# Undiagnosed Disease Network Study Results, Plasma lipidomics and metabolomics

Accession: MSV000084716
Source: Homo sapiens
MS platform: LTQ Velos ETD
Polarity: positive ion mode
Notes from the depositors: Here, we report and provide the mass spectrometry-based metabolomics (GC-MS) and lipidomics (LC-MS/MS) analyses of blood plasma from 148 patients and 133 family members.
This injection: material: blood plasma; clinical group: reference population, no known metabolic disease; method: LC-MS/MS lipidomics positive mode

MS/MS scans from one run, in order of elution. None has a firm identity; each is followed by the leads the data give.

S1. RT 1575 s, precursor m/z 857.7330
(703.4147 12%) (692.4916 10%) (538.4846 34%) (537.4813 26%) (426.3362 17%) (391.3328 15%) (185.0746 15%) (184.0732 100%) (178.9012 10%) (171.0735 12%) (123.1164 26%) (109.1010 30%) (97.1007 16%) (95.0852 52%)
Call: By mass alone: 123.1164 C9H15+, 109.1010 C8H13+, 97.1007 C7H13+, 95.0852 C7H11+.

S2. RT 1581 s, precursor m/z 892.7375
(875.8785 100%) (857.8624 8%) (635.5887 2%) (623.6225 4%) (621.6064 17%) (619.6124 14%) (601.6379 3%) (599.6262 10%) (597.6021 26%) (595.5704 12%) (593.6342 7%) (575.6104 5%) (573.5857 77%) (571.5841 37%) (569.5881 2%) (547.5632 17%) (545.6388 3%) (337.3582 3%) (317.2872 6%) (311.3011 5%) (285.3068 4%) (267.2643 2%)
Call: Ion formula probably C57H98NO6+.

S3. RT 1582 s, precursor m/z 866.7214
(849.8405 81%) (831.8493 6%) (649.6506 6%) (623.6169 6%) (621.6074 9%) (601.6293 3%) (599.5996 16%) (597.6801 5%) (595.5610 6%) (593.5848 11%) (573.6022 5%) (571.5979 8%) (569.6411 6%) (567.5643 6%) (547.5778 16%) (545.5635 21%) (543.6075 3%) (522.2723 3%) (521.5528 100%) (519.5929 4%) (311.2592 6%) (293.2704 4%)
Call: Ion formula probably C55H96NO6+. Likely class: Glycerolipids. (p = 0.87).
Peaks:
m/z 599.5996 C41H77NO+•
m/z 593.5848 C39H77O3+
m/z 545.5635 C38H73O+

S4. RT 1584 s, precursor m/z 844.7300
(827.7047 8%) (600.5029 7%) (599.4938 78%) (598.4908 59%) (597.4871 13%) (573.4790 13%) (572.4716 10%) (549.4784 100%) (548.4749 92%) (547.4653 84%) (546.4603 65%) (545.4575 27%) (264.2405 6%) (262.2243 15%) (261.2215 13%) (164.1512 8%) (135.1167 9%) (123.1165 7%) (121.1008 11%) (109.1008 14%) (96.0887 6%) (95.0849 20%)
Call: Ion formula probably C53H96NO6+. What was isolated is the M+2 isotope of that ion.

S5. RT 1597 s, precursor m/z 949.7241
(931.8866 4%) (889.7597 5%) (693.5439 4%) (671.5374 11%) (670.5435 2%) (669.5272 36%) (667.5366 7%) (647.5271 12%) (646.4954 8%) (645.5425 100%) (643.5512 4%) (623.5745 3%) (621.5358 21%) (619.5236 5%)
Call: Ion formula probably C61H98NaO6+.
Peaks:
m/z 619.5236 C46H67+

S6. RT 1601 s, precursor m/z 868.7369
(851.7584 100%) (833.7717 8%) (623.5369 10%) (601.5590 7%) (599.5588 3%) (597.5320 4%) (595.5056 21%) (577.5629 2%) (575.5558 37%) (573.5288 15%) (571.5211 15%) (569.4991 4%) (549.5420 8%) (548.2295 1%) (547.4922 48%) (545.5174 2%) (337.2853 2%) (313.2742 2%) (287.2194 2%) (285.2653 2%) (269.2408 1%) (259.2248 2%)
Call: Ion formula probably C55H98NO6+.

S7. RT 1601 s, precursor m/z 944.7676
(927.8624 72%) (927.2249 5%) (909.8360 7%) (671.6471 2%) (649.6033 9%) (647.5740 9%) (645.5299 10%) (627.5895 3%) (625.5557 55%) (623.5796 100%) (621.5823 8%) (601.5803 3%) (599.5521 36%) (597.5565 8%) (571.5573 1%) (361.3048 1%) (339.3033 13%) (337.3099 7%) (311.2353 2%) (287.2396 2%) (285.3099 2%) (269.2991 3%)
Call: Ion formula probably C61H102NO6+.

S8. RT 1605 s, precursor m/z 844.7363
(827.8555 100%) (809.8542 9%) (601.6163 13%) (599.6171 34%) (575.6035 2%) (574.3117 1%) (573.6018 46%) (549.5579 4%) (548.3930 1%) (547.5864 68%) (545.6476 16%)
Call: Ion formula probably C53H98NO6+. This scan alone may not settle the call.

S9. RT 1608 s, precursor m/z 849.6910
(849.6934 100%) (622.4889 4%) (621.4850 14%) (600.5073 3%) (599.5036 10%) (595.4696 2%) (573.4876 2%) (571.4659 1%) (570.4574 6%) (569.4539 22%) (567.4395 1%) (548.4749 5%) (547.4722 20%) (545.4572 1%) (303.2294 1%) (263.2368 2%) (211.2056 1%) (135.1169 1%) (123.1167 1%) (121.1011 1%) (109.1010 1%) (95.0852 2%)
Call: Ion formula probably C53H94NaO6+.
Peaks:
m/z 849.6934 C53H94NaO6+ (precursor)
m/z 621.4850 C39H66NaO4+
m/z 599.5036 C39H67O4+
m/z 573.4876 C37H65O4+
m/z 547.4722 C35H63O4+
m/z 303.2294 C18H32NaO2+
m/z 263.2368 C18H31O+
m/z 211.2056 C14H27O+
m/z 123.1167 C9H15+
m/z 109.1010 C8H13+
m/z 95.0852 C7H11+

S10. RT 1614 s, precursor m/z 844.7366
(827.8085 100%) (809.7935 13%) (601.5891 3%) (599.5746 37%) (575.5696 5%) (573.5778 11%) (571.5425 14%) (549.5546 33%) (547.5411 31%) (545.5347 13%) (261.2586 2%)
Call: Composition C53H98NO6+; not identified further. This scan alone may not settle the call. Much of the strong signal is not assigned to this ion.

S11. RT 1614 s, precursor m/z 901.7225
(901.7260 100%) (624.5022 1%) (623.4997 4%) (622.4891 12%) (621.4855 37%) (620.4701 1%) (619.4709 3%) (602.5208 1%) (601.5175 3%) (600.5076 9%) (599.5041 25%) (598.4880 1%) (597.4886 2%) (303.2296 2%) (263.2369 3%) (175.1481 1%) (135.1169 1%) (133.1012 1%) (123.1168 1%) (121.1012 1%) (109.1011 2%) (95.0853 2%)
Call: Ion formula probably C57H98NaO6+.
Peaks:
m/z 901.7260 C57H98NaO6+ (precursor)
m/z 623.4997 C39H68NaO4+
m/z 599.5041 C39H67O4+
m/z 597.4886 C39H65O4+
m/z 303.2296 C18H32NaO2+
m/z 263.2369 C18H31O+
m/z 109.1011 C8H13+
m/z 95.0853 C7H11+

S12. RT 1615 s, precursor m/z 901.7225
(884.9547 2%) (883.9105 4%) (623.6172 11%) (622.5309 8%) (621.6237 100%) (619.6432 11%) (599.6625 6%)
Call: Composition C57H98NaO6+; not identified further. This scan alone may not settle the call.

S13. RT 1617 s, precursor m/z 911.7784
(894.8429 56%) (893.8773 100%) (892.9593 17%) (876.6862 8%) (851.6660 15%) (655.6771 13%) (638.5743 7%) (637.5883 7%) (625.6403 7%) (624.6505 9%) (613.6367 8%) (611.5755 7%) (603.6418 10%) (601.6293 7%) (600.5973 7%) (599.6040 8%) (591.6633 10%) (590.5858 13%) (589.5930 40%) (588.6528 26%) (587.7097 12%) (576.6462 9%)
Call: Ion formula probably C57H103N2O6+. This ion alone may not settle the call.

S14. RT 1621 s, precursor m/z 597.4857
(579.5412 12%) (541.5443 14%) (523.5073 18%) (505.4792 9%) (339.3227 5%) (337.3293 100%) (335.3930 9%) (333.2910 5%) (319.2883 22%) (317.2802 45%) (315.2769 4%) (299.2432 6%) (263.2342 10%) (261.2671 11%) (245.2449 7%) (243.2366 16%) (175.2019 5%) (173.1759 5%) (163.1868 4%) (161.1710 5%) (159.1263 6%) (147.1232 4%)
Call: Ion formula probably C39H65O4+. This scan alone may not settle the call.

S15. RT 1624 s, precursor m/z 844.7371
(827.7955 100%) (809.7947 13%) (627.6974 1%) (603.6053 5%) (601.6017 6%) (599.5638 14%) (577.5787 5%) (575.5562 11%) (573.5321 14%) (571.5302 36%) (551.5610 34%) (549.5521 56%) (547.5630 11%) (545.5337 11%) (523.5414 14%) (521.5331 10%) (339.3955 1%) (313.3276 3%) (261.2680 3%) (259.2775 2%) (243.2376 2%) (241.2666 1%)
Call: Ion formula probably C53H98NO6+.

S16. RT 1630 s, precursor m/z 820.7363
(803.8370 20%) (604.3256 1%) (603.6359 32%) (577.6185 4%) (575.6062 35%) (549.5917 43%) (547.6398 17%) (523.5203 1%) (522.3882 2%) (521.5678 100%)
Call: Composition C51H98NO6+; not identified further. This scan alone may not settle the call.

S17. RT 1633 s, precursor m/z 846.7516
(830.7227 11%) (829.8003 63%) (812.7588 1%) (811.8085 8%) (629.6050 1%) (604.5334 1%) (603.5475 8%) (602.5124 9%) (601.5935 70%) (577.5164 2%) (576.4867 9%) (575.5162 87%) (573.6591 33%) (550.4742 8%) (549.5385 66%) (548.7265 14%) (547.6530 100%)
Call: Ion formula probably C53H100NO6+. Much of the strong signal is not assigned to this ion.

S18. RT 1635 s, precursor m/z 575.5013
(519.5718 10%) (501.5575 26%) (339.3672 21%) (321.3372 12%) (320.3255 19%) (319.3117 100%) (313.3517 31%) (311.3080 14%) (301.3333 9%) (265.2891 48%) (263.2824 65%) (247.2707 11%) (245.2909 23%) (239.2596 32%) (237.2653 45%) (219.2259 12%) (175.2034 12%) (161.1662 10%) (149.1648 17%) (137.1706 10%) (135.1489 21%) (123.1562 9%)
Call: Composition C37H67O4+; not identified further. This scan alone may not settle the call.

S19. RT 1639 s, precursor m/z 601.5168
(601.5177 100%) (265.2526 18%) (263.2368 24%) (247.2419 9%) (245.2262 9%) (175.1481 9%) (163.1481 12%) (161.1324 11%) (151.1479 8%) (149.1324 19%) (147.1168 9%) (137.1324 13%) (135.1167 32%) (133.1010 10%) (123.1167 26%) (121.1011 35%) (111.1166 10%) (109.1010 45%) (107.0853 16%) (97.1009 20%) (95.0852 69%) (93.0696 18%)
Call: Ion formula probably C39H69O4+. (p = 0.85).
Peaks:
m/z 601.5177 C39H69O4+ (precursor)
m/z 265.2526 C18H33O+
m/z 263.2368 C18H31O+
m/z 247.2419 C18H31+
m/z 245.2262 C18H29+
m/z 175.1481 C13H19+
m/z 163.1481 C12H19+
m/z 161.1324 C12H17+
m/z 151.1479 C11H19+
m/z 149.1324 C11H17+
m/z 147.1168 C11H15+
m/z 137.1324 C10H17+
m/z 135.1167 C10H15+
m/z 133.1010 C10H13+
m/z 123.1167 C9H15+
m/z 121.1011 C9H13+
m/z 111.1166 C8H15+
m/z 109.1010 C8H13+
m/z 107.0853 C8H11+
m/z 97.1009 C7H13+
m/z 95.0852 C7H11+
m/z 93.0696 C7H9+

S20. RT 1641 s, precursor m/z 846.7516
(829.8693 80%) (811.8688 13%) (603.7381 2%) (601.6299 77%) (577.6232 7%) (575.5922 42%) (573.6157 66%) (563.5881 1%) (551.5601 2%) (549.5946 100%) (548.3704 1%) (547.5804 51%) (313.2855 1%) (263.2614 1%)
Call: Likely formula C53H96O6 ([M+NH4]+, ion C53H100NO6+).

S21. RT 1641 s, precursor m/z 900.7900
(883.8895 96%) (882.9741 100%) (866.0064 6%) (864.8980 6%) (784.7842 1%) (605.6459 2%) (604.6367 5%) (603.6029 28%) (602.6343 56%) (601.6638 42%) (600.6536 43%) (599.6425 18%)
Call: Ion formula probably C57H104NO6+. What was isolated is the M+2 isotope of that ion.

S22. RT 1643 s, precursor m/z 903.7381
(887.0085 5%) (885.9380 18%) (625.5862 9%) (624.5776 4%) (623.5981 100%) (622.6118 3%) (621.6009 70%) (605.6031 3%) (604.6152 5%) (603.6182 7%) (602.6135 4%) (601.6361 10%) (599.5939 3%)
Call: Likely formula C57H100O6 ([M+Na]+, ion C57H100NaO6+). Likely class: Glycerolipids. This scan alone may not settle the call. (p = 0.92).
Peaks:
m/z 625.5862 C41H78NaO2+
m/z 623.5981 C40H79O4+
